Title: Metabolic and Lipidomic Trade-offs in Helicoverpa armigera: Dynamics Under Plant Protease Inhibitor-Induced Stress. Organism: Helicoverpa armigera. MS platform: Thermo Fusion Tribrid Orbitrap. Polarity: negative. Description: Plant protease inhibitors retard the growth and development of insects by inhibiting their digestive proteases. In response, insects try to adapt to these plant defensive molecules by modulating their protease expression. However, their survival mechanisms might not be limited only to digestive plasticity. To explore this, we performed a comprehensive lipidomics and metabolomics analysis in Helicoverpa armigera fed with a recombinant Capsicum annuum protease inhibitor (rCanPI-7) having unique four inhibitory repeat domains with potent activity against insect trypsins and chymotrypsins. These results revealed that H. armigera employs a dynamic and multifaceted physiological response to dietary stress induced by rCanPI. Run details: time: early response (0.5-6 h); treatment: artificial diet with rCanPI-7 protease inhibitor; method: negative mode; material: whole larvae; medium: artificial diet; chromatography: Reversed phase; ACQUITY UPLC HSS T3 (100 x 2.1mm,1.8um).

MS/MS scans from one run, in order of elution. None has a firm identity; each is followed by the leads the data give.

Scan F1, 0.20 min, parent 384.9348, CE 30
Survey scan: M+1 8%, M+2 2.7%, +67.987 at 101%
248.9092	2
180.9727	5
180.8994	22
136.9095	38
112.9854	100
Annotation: Reads as inorganic or metal-containing ion. Estimated probability 0.80.

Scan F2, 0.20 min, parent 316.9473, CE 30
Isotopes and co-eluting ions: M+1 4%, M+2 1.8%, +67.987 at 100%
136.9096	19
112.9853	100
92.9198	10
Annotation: Reads as inorganic or metal-containing ion. Estimated probability 0.80.

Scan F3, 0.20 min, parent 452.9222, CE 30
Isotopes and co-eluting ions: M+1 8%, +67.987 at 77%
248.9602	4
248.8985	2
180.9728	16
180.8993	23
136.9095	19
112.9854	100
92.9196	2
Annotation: Reads as inorganic or metal-containing ion. Estimated probability 0.80.

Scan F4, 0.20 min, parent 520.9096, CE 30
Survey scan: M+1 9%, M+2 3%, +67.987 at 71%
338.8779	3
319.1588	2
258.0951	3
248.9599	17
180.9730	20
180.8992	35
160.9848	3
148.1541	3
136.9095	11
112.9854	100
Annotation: Reads as inorganic or metal-containing ion. Estimated probability 0.80.

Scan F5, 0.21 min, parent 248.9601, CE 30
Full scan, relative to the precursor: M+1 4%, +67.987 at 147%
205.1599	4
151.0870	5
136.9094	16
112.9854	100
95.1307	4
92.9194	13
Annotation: Reads as inorganic or metal-containing ion. This scan alone may not settle the call. Estimated probability 0.78.

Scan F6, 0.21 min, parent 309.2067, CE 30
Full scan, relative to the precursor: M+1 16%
291.1963	100	C18H27O3- loss of H2O
247.2067	26	C17H27O- loss of CH2O3
209.1182	29	C12H17O3-
177.2150	20
171.1018	44	C9H15O3-
167.1070	27	C10H15O2-
165.1279	29	C11H17O-
155.1076	38	C9H15O2-
152.0838	46	C9H12O2-•
140.9158	25
137.0965	42	C9H13O-
126.9047	41
125.0966	23	C8H13O-
119.1286	24
104.9534	68
90.9472	21
88.8970	20
83.0500	28	C5H7O-
Annotation: Ion formula probably C18H29O4-. Class: Fatty Acyls. Estimated probability 0.89.

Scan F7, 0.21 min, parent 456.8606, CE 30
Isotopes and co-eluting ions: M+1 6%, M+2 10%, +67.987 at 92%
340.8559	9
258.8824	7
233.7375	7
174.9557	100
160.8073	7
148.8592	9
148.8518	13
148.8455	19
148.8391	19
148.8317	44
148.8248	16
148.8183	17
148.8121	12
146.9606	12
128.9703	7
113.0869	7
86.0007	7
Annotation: Reads as inorganic or metal-containing ion. Estimated probability 0.80.

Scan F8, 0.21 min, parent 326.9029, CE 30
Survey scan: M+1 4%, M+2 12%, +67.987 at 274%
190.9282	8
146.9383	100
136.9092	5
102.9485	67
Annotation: Reads as inorganic or metal-containing ion. Estimated probability 0.80.

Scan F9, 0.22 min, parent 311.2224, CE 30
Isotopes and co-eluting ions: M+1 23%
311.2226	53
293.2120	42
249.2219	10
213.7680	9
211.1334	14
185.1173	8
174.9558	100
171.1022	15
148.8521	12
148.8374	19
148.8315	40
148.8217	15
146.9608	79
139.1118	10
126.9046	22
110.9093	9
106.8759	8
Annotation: Ion formula probably C18H31O4-. Some main peaks are unassigned, so the spectrum may be mixed.

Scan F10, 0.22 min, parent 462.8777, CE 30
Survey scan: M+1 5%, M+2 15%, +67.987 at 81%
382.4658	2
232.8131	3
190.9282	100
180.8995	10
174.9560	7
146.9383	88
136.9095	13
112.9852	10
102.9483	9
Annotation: Reads as inorganic or metal-containing ion. Estimated probability 0.80.

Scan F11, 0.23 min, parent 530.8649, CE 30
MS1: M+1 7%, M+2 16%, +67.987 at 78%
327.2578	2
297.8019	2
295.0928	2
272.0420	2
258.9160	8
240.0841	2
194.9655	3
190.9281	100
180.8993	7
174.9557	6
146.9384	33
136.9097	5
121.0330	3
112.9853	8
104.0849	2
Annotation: Reads as inorganic or metal-containing ion. Estimated probability 0.80.

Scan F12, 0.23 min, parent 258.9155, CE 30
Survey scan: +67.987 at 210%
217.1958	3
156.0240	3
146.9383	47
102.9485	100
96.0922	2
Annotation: Reads as inorganic or metal-containing ion. Estimated probability 0.65.

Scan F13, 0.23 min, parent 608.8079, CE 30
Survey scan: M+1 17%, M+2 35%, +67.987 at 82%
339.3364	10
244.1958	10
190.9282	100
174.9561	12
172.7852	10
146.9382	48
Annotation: Reads as inorganic or metal-containing ion. This scan alone may not settle the call. Estimated probability 0.78.

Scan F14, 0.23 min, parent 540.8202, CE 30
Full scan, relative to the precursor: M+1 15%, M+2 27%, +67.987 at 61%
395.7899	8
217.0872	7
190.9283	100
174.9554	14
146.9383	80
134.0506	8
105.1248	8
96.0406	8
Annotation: Reads as inorganic or metal-containing ion. This scan alone may not settle the call. Estimated probability 0.78.

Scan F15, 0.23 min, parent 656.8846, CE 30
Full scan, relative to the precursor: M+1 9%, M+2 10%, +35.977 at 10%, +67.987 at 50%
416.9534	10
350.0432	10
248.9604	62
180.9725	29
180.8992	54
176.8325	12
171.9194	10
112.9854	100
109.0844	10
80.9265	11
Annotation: Reads as inorganic or metal-containing ion. Estimated probability 0.80.
